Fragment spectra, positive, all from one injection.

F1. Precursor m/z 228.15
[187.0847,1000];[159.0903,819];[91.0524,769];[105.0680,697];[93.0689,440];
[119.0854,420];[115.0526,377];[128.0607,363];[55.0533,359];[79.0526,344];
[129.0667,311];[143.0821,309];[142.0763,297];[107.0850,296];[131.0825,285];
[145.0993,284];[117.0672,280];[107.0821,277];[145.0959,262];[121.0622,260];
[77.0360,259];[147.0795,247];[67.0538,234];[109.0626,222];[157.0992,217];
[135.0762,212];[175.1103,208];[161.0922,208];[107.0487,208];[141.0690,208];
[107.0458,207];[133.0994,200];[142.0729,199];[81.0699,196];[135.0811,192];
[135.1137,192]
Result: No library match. Formula: undetermined. Fragments with one fitting formula: 119.0854 C9H11+, 81.0699 C6H9+, 67.0538 C5H7+. Retention 931 s.

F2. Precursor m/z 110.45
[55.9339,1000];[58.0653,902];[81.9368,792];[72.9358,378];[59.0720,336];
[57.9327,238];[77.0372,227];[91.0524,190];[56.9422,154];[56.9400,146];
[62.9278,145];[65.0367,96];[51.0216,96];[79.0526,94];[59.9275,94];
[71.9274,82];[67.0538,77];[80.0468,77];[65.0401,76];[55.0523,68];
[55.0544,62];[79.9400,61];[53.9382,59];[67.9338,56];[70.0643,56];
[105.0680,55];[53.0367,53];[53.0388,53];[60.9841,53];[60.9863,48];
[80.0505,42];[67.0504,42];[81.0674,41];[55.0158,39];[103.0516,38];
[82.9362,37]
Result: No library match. Formula: undetermined. Retention 931 s.

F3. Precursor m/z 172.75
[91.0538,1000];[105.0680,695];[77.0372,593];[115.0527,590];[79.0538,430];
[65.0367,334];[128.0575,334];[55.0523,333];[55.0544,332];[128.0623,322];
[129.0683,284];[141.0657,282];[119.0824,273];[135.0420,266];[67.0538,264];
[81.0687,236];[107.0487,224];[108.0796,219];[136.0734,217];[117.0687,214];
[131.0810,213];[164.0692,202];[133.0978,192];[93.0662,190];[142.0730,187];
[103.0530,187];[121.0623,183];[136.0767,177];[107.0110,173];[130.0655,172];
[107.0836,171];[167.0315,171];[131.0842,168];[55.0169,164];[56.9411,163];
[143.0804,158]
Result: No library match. Formula: undetermined. Retention 930 s.

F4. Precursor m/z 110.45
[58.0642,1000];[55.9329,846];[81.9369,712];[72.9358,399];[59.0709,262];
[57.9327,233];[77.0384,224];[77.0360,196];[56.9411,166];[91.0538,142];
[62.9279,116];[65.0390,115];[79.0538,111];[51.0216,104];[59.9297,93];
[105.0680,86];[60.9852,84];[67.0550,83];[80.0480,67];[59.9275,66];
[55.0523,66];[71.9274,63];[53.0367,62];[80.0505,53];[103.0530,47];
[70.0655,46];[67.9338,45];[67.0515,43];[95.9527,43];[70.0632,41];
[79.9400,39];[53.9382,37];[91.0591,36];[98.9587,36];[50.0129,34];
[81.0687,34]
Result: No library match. Formula: undetermined. Retention 932 s.

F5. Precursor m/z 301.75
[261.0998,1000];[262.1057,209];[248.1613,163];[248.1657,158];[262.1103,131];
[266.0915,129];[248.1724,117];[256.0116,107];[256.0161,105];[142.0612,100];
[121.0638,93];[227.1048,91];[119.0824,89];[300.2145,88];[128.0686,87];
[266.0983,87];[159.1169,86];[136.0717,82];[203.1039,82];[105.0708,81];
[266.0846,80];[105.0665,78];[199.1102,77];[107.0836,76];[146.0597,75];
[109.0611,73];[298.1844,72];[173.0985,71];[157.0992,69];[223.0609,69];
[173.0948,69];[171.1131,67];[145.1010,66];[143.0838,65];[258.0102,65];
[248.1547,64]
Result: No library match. Formula: undetermined. Retention 931 s.

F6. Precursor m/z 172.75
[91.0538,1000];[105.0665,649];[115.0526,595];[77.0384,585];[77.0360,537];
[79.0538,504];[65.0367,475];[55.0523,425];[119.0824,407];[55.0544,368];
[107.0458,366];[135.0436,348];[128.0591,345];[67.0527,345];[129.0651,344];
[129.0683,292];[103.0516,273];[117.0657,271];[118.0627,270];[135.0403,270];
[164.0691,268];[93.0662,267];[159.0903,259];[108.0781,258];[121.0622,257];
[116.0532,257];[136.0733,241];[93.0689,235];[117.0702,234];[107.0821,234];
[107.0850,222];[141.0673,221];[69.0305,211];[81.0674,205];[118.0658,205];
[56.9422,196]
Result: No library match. Formula: undetermined. Retention 931 s.

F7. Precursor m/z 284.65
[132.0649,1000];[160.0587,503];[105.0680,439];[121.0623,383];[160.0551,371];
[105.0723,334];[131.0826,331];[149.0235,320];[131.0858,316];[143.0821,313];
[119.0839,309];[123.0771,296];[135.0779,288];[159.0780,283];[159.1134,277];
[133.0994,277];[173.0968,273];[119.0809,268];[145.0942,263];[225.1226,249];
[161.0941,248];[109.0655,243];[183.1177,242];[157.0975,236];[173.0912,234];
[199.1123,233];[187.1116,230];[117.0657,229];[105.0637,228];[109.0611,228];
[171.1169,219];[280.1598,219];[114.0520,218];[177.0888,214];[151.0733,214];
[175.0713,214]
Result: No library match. Formula: undetermined. Retention 930 s.

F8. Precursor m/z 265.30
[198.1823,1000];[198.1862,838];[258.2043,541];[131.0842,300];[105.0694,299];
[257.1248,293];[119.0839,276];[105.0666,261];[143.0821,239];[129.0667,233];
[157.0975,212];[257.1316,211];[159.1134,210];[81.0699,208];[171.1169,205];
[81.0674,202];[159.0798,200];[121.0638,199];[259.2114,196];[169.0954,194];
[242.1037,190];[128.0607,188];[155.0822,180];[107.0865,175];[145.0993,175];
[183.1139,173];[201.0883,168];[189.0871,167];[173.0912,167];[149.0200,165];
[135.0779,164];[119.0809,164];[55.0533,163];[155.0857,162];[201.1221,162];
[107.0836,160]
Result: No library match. Formula: undetermined. Retention 929 s.

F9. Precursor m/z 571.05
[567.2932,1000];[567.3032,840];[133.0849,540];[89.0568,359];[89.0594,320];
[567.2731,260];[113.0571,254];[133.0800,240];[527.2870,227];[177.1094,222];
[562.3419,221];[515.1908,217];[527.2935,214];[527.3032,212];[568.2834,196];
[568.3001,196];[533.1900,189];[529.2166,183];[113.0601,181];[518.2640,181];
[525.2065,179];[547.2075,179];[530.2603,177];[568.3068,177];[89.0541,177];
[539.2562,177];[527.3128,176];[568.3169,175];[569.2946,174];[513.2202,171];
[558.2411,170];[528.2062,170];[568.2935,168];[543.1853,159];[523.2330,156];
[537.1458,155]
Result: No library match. Formula: undetermined. Fragments with one fitting formula: 113.0601 C6H9O2+, 89.0594 C4H9O2+. Commonly read as 89.0594 (polyethylene glycol unit), though other structures fit. Retention 930 s.

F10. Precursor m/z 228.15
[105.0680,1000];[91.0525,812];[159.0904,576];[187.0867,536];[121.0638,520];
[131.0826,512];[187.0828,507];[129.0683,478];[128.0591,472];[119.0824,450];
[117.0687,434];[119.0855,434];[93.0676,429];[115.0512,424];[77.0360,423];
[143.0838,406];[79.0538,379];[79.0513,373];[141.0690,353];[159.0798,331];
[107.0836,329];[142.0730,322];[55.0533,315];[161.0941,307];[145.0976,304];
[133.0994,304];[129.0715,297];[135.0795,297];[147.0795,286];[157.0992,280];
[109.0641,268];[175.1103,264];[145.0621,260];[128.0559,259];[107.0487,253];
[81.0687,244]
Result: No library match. Formula: undetermined. Fragments with one fitting formula: 119.0855 C9H11+, 79.0538 C6H7+. Retention 930 s.

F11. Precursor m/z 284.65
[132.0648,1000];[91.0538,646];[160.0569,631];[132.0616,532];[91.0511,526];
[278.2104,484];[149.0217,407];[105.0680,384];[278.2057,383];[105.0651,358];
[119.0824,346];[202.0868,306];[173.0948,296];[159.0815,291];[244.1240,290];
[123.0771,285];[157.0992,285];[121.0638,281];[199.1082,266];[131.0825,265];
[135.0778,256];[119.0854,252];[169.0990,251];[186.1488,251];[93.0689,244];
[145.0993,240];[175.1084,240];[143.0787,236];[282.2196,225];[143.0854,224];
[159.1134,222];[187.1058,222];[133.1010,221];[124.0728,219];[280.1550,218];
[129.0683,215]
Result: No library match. Formula: undetermined. Retention 932 s.

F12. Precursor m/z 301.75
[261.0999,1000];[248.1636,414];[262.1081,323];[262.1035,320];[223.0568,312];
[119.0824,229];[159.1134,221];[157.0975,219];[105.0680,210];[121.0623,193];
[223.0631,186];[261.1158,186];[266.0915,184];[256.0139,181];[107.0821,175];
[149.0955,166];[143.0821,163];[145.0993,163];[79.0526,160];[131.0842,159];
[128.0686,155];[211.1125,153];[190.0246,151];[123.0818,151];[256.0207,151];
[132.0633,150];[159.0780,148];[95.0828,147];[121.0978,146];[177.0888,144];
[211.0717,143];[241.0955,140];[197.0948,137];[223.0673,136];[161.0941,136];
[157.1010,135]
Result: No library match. Formula: undetermined. Retention 929 s.

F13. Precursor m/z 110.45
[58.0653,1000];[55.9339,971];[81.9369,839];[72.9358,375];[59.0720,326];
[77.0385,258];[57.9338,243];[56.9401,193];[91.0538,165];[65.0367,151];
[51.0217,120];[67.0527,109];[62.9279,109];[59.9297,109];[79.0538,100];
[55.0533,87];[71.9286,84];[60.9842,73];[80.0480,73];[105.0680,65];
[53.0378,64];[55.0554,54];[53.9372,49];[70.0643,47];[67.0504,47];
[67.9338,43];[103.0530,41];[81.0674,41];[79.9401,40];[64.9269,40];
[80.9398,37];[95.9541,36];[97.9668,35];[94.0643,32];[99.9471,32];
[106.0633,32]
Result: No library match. Formula: undetermined. Retention 930 s.

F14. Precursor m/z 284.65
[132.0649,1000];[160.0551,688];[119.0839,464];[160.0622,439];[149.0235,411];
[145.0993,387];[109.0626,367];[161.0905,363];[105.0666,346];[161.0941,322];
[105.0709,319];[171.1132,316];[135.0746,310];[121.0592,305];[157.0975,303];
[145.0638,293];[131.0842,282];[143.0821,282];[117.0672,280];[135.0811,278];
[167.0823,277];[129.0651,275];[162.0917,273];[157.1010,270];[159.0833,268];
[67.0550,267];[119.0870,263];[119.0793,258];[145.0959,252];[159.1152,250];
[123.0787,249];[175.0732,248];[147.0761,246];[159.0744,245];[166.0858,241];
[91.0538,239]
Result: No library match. Formula: undetermined. Retention 929 s.

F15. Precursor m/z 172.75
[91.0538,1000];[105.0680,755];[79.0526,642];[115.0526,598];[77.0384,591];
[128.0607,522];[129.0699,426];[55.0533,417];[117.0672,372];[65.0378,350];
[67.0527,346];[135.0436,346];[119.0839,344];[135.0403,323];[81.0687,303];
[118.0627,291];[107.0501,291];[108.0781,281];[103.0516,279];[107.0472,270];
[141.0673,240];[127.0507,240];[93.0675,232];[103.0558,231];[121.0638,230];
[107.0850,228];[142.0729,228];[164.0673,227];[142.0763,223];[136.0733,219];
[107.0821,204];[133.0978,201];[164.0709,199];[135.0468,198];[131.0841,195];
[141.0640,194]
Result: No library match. Formula: undetermined. Retention 931 s.

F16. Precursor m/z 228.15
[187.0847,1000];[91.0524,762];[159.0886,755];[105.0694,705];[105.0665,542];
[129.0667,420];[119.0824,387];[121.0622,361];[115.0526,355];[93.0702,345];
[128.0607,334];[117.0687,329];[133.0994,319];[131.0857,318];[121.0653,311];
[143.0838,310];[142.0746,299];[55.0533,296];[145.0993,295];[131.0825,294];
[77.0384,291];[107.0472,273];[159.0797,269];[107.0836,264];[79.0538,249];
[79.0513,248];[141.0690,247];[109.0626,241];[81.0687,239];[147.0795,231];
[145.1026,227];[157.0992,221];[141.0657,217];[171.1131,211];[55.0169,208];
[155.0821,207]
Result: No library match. Formula: undetermined. Fragments with one fitting formula: 93.0702 C7H9+, 77.0384 C6H5+. Retention 931 s.

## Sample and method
Study organism: Water
Sample: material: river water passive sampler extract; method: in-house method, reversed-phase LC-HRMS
